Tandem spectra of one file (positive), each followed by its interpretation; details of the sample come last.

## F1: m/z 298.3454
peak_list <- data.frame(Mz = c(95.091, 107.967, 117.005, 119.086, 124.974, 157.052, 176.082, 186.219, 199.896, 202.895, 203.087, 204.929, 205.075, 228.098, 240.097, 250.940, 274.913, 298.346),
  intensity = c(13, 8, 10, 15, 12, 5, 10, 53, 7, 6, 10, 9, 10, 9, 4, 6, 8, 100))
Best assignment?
Ion formula C20H44N+; adduct and structure open. This scan alone may not settle the call. Retention 5.8 min.

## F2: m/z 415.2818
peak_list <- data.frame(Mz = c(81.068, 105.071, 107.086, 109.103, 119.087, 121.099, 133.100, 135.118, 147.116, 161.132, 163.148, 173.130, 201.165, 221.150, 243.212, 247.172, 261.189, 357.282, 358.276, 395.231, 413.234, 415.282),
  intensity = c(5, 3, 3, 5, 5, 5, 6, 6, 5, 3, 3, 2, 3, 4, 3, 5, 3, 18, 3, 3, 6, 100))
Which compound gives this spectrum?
Ion formula C24H40NaO4+; adduct and structure open. Retention 5.9 min.

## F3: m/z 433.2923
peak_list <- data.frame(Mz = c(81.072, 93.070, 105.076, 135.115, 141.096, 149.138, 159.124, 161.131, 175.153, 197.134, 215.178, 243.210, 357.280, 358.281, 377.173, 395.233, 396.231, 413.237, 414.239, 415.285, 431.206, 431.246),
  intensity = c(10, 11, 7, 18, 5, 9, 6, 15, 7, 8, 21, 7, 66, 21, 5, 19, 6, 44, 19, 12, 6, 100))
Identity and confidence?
Tentative composition C24H42NaO5+. Another ion of the same compound would help confirm this. Much of the strong signal is not assigned to this ion. Retention 6.0 min.

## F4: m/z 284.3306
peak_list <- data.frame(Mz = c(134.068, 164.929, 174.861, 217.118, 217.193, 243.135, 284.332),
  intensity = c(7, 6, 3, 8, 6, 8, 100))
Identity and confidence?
Tentative composition C19H42N+. Retention 6.2 min.

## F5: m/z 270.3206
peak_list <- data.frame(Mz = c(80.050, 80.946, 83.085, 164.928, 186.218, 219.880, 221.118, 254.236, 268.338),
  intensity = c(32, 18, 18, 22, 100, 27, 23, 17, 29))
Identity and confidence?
Not annotated. Retention 6.2 min.

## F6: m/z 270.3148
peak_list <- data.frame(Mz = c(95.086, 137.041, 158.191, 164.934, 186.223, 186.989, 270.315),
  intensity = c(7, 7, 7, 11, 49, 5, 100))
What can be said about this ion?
Tentative composition C18H40N+. Retention 6.2 min.

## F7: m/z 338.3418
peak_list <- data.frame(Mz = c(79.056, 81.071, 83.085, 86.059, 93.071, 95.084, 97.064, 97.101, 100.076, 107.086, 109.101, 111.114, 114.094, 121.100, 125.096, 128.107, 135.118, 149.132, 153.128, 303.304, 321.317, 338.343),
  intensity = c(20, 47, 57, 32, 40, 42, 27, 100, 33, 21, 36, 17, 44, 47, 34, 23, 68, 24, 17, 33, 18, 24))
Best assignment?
C22H44NO+; most likely C22H43NO as [M+H]+. No structure assigned. Class: Fatty Acyls. Retention 6.3 min.
Fragment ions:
- 81.071: C6H9+
- 83.085: C6H11+
- 93.071: C7H9+
- 95.084: C7H11+
- 97.064: C6H9O+
- 97.101: C7H13+
- 100.076: C5H10NO+
- 107.086: C8H11+
- 109.101: C8H13+
- 121.100: C9H13+
- 125.096: C8H13O+
- 128.107: C7H14NO+
- 149.132: C11H17+
- 303.304: C22H39+ (H2O + NH3 lost)
- 338.343: C22H44NO+ precursor

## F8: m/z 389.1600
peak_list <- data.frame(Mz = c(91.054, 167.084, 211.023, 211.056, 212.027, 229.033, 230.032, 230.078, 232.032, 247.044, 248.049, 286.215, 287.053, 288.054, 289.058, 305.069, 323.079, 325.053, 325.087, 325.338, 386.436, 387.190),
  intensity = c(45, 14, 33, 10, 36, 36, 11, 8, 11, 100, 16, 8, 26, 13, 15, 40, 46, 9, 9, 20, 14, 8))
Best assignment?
Tentative composition C21H25O7+. Much of the strong signal is not assigned to this ion. Retention 6.3 min.

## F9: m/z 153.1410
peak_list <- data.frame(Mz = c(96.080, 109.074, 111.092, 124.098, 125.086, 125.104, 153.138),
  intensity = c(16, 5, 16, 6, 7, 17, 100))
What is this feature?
Ion formula C9H17N2+; adduct and structure open. Retention 6.4 min.
Fragment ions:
- 96.080: C6H10N+ (C3H7N lost)
- 111.092: C6H11N2+ (C3H6 lost)
- 153.138: C9H17N2+ precursor

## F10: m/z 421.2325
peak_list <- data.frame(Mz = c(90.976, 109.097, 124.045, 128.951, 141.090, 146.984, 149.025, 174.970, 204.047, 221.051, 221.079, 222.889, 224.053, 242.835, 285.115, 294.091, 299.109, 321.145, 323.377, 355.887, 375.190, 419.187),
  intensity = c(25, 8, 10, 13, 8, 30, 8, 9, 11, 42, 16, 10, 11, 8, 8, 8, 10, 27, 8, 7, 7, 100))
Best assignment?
Tentative composition C18H39NaO7P+. Retention 6.4 min.

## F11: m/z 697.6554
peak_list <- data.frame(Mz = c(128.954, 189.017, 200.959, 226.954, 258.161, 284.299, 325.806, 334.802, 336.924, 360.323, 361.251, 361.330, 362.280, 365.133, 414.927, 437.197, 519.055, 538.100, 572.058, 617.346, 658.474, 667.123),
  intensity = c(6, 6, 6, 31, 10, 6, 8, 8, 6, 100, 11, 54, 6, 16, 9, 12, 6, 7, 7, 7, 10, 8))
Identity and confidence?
Tentative composition C44H86N2NaO2+. This scan alone may not settle the call. Retention 6.4 min.

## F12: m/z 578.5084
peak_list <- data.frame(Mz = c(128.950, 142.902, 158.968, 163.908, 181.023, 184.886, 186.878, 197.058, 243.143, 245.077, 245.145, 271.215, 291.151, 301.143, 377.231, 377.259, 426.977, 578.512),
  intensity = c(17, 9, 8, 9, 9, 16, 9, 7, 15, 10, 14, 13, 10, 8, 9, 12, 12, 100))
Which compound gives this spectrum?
Tentative composition C34H69NNaO4+. Another ion of the same compound would help confirm this. Retention 6.5 min.

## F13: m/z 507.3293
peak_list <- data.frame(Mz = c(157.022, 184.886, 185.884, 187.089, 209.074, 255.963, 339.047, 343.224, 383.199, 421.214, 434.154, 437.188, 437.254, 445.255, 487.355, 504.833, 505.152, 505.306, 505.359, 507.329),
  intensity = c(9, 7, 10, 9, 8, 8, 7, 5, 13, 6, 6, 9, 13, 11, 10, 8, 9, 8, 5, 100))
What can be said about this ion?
Tentative composition C29H47O7+. This scan alone may not settle the call. Retention 6.6 min.

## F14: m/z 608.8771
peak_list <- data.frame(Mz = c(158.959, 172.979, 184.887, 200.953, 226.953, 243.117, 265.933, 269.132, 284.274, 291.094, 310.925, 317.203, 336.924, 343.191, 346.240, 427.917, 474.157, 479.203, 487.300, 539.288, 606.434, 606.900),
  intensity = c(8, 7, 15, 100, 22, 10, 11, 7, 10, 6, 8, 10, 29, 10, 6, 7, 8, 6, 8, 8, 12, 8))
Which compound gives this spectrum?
Likely inorganic or metal-containing ion. This scan alone may not settle the call. Retention 6.7 min.

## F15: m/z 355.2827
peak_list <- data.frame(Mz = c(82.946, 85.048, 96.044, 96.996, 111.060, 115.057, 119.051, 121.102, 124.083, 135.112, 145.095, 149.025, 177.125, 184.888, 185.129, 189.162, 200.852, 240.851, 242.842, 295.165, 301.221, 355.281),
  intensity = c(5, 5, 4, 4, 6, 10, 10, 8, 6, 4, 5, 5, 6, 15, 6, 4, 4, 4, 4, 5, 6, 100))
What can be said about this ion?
Small ions: 135.112 C5H15N2O2+, 96.044 C5H6NO+. Retention 6.7 min.

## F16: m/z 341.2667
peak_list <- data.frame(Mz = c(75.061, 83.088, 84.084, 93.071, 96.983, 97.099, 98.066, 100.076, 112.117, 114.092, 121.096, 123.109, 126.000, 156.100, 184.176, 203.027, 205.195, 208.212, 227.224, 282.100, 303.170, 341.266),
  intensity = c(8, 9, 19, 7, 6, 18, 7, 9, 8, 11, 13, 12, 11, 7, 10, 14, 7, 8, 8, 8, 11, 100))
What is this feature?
Tentative composition C20H37O4+. This scan alone may not settle the call. Much of the strong signal is not assigned to this ion. Retention 6.7 min.

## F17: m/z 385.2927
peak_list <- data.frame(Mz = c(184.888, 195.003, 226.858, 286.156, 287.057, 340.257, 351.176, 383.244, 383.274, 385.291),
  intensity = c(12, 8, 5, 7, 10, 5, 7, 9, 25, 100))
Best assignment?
Likely siloxane background ion. This scan alone may not settle the call. Retention 6.7 min.

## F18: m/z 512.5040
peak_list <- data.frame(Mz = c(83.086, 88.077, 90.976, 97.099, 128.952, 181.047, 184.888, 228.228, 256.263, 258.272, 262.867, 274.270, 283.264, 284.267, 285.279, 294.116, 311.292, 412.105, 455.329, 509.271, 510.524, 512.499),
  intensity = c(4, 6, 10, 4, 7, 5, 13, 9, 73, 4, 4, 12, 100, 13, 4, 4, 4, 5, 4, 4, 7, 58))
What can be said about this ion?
Ion formula C32H66NO3+; adduct and structure open. This scan alone may not settle the call. Retention 6.7 min.
Fragment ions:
- 83.086: C6H11+
- 256.263: C16H34NO+
- 283.264: C18H35O2+
- 512.499: C32H66NO3+ precursor

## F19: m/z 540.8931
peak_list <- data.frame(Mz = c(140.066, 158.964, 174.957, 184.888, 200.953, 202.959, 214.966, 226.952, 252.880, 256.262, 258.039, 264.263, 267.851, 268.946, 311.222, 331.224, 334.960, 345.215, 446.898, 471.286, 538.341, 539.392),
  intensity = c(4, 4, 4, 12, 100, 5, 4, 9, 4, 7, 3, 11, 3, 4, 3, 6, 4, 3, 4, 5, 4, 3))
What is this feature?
Likely inorganic or metal-containing ion. This scan alone may not settle the call. Retention 6.8 min.

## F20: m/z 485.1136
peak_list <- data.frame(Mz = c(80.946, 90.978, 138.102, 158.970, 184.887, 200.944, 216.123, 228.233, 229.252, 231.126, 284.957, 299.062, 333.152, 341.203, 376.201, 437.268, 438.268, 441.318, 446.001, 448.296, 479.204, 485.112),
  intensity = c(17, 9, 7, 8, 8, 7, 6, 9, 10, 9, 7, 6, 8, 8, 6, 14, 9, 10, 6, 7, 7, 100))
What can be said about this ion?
Tentative composition C23H21F3N2NaO3S+. Another ion of the same compound would help confirm this. Retention 6.8 min.

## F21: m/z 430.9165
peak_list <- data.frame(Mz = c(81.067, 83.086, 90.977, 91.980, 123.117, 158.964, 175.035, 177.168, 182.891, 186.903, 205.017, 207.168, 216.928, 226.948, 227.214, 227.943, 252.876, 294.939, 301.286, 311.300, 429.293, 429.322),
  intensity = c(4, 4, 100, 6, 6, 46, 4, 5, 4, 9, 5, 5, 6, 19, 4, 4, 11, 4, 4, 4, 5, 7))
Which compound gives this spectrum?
Reads as salt cluster ion (C6H6O12Na7+). Retention 6.8 min.

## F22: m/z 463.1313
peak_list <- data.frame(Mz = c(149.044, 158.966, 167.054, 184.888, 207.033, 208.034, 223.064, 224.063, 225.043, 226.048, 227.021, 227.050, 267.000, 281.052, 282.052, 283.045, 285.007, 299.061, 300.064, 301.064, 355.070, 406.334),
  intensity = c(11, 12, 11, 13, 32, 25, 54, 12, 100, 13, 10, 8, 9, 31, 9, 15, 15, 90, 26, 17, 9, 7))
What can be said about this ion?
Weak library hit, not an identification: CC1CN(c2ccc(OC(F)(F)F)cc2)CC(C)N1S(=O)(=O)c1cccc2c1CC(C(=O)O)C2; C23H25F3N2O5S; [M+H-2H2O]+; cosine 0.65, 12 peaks. Retention 6.8 min.

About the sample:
Organism or sample type: Bacteroides fragilis
Instrument: maXis
Preparation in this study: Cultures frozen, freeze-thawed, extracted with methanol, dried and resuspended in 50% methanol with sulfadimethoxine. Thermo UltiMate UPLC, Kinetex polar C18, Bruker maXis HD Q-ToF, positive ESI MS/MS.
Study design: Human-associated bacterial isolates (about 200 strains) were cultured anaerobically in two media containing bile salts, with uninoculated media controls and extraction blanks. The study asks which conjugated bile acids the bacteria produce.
Run details: strain: Bacteroides fragilis CL03T12C07; extract: methanol; time: 72 h anaerobic incubation; method: polar C18 reverse phase, positive ESI, maXis Q-ToF; material: bacterial culture; medium: reinforced clostridial medium with bile salts
Project: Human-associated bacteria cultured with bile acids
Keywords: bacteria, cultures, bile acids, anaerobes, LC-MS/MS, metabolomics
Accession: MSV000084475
